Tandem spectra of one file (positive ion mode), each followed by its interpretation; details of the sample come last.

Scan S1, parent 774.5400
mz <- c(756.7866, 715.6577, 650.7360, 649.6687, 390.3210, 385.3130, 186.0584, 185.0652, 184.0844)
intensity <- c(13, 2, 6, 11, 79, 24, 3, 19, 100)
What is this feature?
Ion formula probably C45H77NO7P+. This scan alone may not settle the call. Elutes at 19.9 min.

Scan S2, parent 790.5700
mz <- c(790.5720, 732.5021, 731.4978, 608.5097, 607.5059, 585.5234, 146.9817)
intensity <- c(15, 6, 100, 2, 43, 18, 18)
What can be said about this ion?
C44H82NNaO7P+; most likely C44H82NO7P as [M+Na]+. No structure assigned. Estimated probability 0.77. Elutes at 20.0 min.
Peaks:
  m/z 146.9817 C2H5NaO4P+
  m/z 585.5234 C39H69O3+
  m/z 731.4978 C41H73NaO7P+ loss of C3H9N
  m/z 790.5720 C44H82NNaO7P+ precursor

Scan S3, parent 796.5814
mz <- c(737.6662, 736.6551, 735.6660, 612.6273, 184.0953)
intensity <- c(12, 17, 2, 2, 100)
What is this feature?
Ion formula probably C45H83NO8P+. This scan alone may not settle the call. Elutes at 19.7 min.

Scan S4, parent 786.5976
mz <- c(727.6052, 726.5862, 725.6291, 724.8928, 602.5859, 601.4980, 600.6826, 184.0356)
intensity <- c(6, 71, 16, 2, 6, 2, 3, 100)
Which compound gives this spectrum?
Ion formula probably C44H85NO8P+. Estimated probability 0.59. Elutes at 20.5 min.
Peaks:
  m/z 184.0356 C4H11NO5P+
  m/z 602.5859 C40H76NO2+

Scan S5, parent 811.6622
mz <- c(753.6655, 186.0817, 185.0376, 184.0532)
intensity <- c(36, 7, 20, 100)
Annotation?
Ion formula probably C47H92N2O6P+. This scan alone may not settle the call. Elutes at 19.4 min.

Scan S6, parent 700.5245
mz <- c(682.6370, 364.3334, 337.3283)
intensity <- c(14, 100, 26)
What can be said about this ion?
Ion formula probably C39H75NO7P+. Likely class: Glycerophospholipids. This scan alone may not settle the call. Estimated probability 0.85. Elutes at 20.6 min.

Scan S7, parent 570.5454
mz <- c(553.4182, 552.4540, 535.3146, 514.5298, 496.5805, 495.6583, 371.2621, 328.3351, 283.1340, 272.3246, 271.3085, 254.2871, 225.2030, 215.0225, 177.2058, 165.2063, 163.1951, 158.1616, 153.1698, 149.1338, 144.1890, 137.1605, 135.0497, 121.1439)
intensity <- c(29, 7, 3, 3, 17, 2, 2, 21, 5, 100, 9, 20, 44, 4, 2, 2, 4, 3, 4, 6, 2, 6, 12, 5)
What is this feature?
Ion formula probably C35H72NO4+. This scan alone may not settle the call. Elutes at 19.9 min.

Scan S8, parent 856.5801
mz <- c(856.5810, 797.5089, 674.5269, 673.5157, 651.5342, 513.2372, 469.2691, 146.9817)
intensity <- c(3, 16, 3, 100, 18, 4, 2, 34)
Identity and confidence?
A weak lead: PC 40:6, C48H84NO8P, [M+Na]+. Estimated probability 0.61. Elutes at 20.3 min.
Peaks:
  m/z 146.9817 C2H5NaO4P+
  m/z 513.2372 C27H39NaO6P+
  m/z 651.5342 C43H71O4+
  m/z 797.5089 C45H75NaO8P+ loss of C3H9N
  m/z 856.5810 C48H84NNaO8P+ precursor

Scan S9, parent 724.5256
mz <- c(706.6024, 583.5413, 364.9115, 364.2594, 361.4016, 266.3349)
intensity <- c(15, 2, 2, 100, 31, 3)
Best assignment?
Ion formula probably C41H75NO7P+. Estimated probability 0.84. Elutes at 20.2 min.
Peaks:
  m/z 364.2594 C18H39NO4P+

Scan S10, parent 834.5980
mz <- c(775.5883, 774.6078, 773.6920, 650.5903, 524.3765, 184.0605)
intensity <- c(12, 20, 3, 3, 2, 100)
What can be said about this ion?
C48H85NO8P+; most likely C48H84NO8P as [M+H]+. No structure assigned. This scan alone may not settle the call. Estimated probability 0.86. Elutes at 20.2 min.
Peaks:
  m/z 184.0605 C8H10NO4+
  m/z 775.5883 C46H82NO6P+•

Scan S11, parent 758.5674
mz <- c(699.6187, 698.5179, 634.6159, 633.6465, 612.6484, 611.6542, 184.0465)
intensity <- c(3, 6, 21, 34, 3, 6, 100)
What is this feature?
Ion formula probably C42H81NO8P+. This scan alone may not settle the call. Elutes at 20.1 min.

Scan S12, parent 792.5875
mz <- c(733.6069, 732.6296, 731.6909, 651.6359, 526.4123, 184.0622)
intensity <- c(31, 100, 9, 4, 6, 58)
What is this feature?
Ion formula probably C46H83NO7P+. Much of the strong signal is not assigned to this ion. Elutes at 20.0 min.

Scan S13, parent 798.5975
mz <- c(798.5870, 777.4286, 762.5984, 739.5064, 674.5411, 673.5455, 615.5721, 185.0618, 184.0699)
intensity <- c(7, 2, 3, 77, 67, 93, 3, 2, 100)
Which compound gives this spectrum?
Ion formula probably C45H85NO8P+. Elutes at 20.3 min.

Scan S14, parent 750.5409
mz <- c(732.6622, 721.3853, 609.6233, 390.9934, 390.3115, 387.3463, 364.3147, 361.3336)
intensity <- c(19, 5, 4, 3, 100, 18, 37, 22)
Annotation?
Ion formula probably C43H77NO7P+. This scan alone may not settle the call. Estimated probability 0.78. Elutes at 20.4 min.
Peaks:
  m/z 361.3336 C24H43NO+•
  m/z 387.3463 C23H47O4+
  m/z 390.3115 C21H45NO3P+

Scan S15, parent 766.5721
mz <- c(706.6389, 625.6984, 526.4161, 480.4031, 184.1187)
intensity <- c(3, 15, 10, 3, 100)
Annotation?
Ion formula probably C44H81NO7P+. Much of the strong signal is not assigned to this ion. Elutes at 19.8 min.

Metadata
Organism or sample type: Homo sapiens
Instrument: LTQ Velos ETD
Preparation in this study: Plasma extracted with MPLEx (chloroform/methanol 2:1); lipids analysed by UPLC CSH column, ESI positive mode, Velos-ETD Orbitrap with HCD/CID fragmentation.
Method: LC-MS/MS lipidomics, positive mode
Material: blood plasma
Data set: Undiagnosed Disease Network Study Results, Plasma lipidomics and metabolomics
